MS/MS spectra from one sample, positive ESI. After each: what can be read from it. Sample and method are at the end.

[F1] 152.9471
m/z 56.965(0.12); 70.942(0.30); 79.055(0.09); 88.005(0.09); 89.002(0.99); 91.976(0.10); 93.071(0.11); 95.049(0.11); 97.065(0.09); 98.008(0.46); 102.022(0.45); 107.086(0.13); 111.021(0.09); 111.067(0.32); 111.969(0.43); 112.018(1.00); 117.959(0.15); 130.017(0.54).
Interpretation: Unknown. Eluted at 7.8 min.

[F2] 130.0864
m/z 57.071(0.15) (C4H9+ (C2H3NO2 lost)); 59.061(0.04); 74.024(0.10) (C2H4NO2+ (C4H8 lost)); 74.097(0.15) (C4H12N+ (C2O2 lost)); 84.045(1.00) (C4H6NO+ (C2H6O lost)); 84.081(0.07) (C5H10N+ (CH2O2 lost)); 108.023(0.04); 130.086(0.06) (C6H12NO2+ (precursor)).
Interpretation: Tentatively Pipecolic acid, O=C(O)C1CCCCN1 (C6H11NO2, [M+H]+). Class: Carboxylic acids and derivatives. Eluted at 8.3 min.
Structure candidates for C6H11NO2 [M+H]+, most likely first: 62% Pipecolic acid, O=C(O)C1CCCCN1; 38% none of these

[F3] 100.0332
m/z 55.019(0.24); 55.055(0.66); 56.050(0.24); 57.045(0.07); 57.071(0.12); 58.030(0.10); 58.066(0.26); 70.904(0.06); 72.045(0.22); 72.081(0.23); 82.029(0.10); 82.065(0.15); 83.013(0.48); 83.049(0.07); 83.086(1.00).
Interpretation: Fragments with one fitting formula: 55.055 C4H7+. Eluted at 8.4 min.

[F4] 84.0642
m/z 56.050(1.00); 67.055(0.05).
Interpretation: No annotation. Eluted at 7.0 min.

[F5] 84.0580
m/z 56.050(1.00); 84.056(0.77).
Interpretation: Ion C3H6N3+, likely [M+H]+ of C3H5N3; structure open. Eluted at 6.9 min.

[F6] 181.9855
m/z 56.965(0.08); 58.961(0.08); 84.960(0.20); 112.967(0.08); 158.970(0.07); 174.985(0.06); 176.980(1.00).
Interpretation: Reads as inorganic or metal-containing ion. Eluted at 5.4 min.

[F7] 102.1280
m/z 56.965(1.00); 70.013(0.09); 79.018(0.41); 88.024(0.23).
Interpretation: Tentative composition C6H16N+. This spectrum alone may not be enough to confirm it. Much of the strong signal is not assigned to this ion. Eluted at 7.5 min.

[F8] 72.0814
m/z 55.018(0.02); 55.055(0.40) (C4H7+ (NH3 lost)); 57.058(0.11); 72.081(1.00) (C4H10N+ (precursor)).
Interpretation: Tentative composition C4H10N+. Eluted at 6.6 min.

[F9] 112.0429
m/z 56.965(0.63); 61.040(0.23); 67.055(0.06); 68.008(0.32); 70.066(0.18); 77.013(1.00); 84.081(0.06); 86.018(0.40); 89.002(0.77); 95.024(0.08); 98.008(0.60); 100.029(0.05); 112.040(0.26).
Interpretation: Unassigned. Eluted at 5.7 min.

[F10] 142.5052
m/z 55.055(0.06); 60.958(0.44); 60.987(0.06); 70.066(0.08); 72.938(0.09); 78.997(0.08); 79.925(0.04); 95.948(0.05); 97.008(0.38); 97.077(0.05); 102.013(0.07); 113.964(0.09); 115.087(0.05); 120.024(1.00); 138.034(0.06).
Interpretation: No annotation. Eluted at 5.4 min.

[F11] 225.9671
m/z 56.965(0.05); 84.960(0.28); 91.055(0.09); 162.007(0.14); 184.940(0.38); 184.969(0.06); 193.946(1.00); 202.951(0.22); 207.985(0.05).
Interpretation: Reads as inorganic or metal-containing ion. Eluted at 5.5 min.

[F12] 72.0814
m/z 55.019(0.02); 55.055(0.38) (C4H7+ (NH3 lost)); 57.058(0.10); 72.081(1.00) (C4H10N+ (precursor)).
Interpretation: Tentative composition C4H10N+. Eluted at 5.3 min.

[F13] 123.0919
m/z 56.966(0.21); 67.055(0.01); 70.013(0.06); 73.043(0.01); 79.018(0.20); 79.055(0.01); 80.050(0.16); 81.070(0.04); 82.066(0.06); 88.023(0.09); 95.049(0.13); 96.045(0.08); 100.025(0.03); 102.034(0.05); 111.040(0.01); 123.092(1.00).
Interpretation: Composition C7H11N2+; not identified further. A better scan would help confirm this. Eluted at 7.9 min.

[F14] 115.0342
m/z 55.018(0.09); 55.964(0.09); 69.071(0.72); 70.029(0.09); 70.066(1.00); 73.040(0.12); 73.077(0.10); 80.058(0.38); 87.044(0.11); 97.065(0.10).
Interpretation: Unassigned. Eluted at 6.7 min.

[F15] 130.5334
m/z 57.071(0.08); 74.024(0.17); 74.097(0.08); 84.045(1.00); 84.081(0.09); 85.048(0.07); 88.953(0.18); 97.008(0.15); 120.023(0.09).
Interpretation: Unknown. Eluted at 6.4 min.

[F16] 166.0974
m/z 84.045(0.06) (C4H6NO+ (C4H6N2 lost)); 84.960(0.23); 102.022(0.06); 120.081(0.25); 124.087(1.00) (C6H10N3+ (C2H2O lost)); 125.071(0.10) (C6H9N2O+ (C2H3N lost)); 125.082(0.13); 142.967(0.07); 166.097(0.36) (C8H12N3O+ (precursor)).
Interpretation: Ion C8H12N3O+, likely [M+H]+ of C8H11N3O; structure open. Eluted at 7.2 min.

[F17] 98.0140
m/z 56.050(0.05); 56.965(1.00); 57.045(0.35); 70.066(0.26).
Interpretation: Not annotated. Eluted at 8.1 min.

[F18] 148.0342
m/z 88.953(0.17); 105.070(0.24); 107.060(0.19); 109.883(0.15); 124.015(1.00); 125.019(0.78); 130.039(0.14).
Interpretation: No confident match or formula. Eluted at 6.3 min.

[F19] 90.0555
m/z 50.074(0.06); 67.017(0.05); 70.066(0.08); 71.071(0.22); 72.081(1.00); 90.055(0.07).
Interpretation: Composition C3H8NO2+; not identified further. A better scan would help confirm this. Much of the strong signal is not assigned to this ion. Eluted at 7.9 min.

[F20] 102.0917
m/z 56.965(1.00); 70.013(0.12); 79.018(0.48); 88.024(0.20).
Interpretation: Tentative composition C5H12NO+. This spectrum alone may not be enough to confirm it. Much of the strong signal is not assigned to this ion. Eluted at 5.9 min.

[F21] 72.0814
m/z 55.019(0.02); 55.055(0.43) (C4H7+ (NH3 lost)); 57.058(0.12); 72.081(1.00) (C4H10N+ (precursor)).
Interpretation: Tentative composition C4H10N+. Eluted at 7.2 min.

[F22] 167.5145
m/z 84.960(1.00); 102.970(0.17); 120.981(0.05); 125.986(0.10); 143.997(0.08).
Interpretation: Reads as inorganic or metal-containing ion. Eluted at 5.9 min.

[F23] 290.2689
m/z 56.050(0.08) (C3H6N+); 57.071(0.05) (C4H9+); 58.066(0.05) (C3H8N+); 60.045(0.02) (C2H6NO+); 71.086(0.03) (C5H11+); 74.061(0.07) (C3H8NO+); 88.076(0.28) (C4H10NO+); 118.086(0.06) (C5H12NO2+ (C11H24O lost)); 122.081(0.05) (C4H12NO3+ (C12H24 lost)); 242.247(0.32) (C15H32NO+ (CH4O2 lost)); 272.258(0.02) (C16H34NO2+ (H2O lost)); 290.268(1.00) (C16H36NO3+ (precursor)).
Interpretation: Ion C16H36NO3+, likely [M+H]+ of C16H35NO3; structure open. Class: Organonitrogen compounds. Eluted at 5.3 min.
Structure candidates for C16H35NO3 [M+H]+, most likely first: 49% N,N-bis(2-hydroxyethyl)dodecan-1-amine oxide, CCCCCCCCCCCC[N+]([O-])(CCO)CCO; 51% none of these

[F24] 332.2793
m/z 55.055(0.08) (C4H7+); 57.071(0.12) (C4H9+); 67.055(0.09) (C5H7+); 69.070(0.10) (C5H9+); 83.086(0.08) (C6H11+); 91.055(0.24) (C7H7+); 93.071(0.21) (C7H9+); 95.086(0.49) (C7H11+); 97.065(0.11) (C6H9O+); 107.086(0.35) (C8H11+); 109.101(0.30) (C8H13+); 119.086(0.07) (C9H11+); 121.102(0.11) (C9H13+); 135.117(1.00) (C10H15+ (C8H23NO4 lost)); 149.132(0.13) (C11H17+ (C7H21NO4 lost)); 153.127(0.29) (C10H17O+ (C8H21NO3 lost)); 191.179(0.49); 297.895(0.09).
Interpretation: Ion C18H38NO4+, likely [M+NH4]+ of C18H34O4; structure open. Eluted at 5.7 min.
Structure candidates for C18H34O4 [M+NH4]+, most likely first: 25% CC(C)CC(C)(C#CC(C)(CC(C)C)OCCO)OCCO; 75% none of these

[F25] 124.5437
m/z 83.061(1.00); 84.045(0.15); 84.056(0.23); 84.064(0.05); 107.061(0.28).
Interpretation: No annotation. Eluted at 8.3 min.

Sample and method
Instrument: Q Exactive Plus
Sample metadata: setting: city: Blue Springs; state: MO; material: backyard soil; method: C18 reverse phase, positive mode, Q Exactive Plus; extract: methanol/dichloromethane/ethyl acetate/acetonitrile 1:1:1:1
Study: Universtiy of Oklahoma USA soils 2019
